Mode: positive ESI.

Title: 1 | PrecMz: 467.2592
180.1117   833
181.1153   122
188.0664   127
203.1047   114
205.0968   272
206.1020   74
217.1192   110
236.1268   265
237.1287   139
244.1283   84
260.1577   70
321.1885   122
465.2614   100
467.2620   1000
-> Unknown. Elutes at 1.3 min.

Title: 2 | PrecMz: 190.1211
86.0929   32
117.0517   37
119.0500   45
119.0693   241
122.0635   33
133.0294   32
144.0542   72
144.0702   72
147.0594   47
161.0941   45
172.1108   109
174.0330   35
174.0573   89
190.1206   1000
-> Tentative composition C12H16NO+. A better scan would help confirm this. Elutes at 1.5 min.

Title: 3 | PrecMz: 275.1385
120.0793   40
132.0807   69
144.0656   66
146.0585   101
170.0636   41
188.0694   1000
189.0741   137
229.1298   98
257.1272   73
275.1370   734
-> [M+H]+ of C15H18N2O3; a weak lead is 3-(1H-indol-3-yl)-2-(2-methylpropanamido)propanoic acid, CC(C)C(=O)NC(Cc1c[nH]c2ccccc12)C(=O)O or something close to it. Confidence 0.52. Elutes at 2.0 min.
Assigned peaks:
  275.1370: C15H19N2O3+ precursor
  257.1272: C15H17N2O2+ loss of H2O
  188.0694: C11H10NO2+ loss of C4H9NO
  146.0585: C9H8NO+ loss of C6H11NO2
  144.0656: C6H10NO3+ loss of C9H9N
  132.0807: C9H10N+ loss of C6H9NO3
  120.0793: C8H10N+ loss of C7H9NO3

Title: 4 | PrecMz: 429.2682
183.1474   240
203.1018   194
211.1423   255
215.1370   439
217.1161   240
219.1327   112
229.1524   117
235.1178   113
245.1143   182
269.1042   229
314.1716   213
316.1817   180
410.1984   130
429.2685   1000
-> Composition C20H37N4O6+; not identified further. Class: Polypeptides. A better scan would help confirm this. Confidence 0.96. Elutes at 2.2 min.
Assigned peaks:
  429.2685: C20H37N4O6+ precursor
  269.1042: C13H17O6+ loss of C7H20N4
  245.1143: C10H17N2O5+ loss of C10H20N2O
  229.1524: C11H21N2O3+
  219.1327: C9H19N2O4+
  217.1161: C9H17N2O4+
  215.1370: C10H19N2O3+
  203.1018: C8H15N2O4+
  183.1474: C10H19N2O+

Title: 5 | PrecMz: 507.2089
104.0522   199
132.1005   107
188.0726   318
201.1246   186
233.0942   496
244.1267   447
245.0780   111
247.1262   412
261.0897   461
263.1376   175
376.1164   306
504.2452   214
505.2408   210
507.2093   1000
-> Candidate ion formulas, none certain: C28H31N2O7+ (score 0.13, explains 84%). Elutes at 2.3 min.

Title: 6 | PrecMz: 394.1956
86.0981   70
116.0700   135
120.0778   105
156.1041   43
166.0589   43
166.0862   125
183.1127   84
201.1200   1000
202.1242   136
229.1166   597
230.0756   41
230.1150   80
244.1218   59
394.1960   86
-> Ion C19H28N3O6+, likely [M+H]+ of C19H27N3O6; structure open. Elutes at 2.8 min.

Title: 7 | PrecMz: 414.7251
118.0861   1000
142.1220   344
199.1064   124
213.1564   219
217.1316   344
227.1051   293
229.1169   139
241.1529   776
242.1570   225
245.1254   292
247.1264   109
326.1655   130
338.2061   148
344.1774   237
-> Low-mass fragments fit 118.0861 C5H12NO2+. Elutes at 3.3 min.

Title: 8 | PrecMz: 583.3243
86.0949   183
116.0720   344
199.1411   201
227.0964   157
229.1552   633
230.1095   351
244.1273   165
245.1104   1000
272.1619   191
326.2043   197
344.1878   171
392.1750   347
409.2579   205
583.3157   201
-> Low-mass fragments fit 116.0720 C5H10NO2+, 86.0949 C5H12N+. Elutes at 3.8 min.

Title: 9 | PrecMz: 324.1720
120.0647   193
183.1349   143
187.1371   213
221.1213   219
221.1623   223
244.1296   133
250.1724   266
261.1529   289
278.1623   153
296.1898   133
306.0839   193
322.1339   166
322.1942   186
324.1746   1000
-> Mass differences fit C2H2O3 to 250.1724. Low-mass fragments fit 120.0647 C4H10NO3+. Elutes at 3.8 min.

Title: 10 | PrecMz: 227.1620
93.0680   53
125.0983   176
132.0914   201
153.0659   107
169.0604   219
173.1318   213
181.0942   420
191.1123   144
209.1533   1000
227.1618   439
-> Mass differences fit H2O to 209.1533, 3 H2O to 173.1318. Elutes at 4.4 min.

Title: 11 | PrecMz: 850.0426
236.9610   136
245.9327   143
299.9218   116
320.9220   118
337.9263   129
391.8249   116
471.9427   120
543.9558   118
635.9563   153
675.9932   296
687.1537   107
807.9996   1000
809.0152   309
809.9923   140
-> Mass differences fit C3H6 to 807.9996. Elutes at 4.8 min.

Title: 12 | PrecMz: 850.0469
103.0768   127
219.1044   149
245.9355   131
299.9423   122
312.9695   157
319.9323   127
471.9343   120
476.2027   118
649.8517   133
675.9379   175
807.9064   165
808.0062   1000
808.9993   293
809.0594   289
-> Mass differences fit C3H6 to 808.0062. Low-mass fragments fit 103.0768 C5H11O2+. Elutes at 6.0 min.

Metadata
Organism: Staphylococcus gallinarum
Acquired on: maXis
Material: bacterial culture supernatant extract
Setting: healthy human skin isolate
Extract: methanol
Medium: Tryptic Soy Broth
Data set: Staphylococcus healthy skin isolates
Accession: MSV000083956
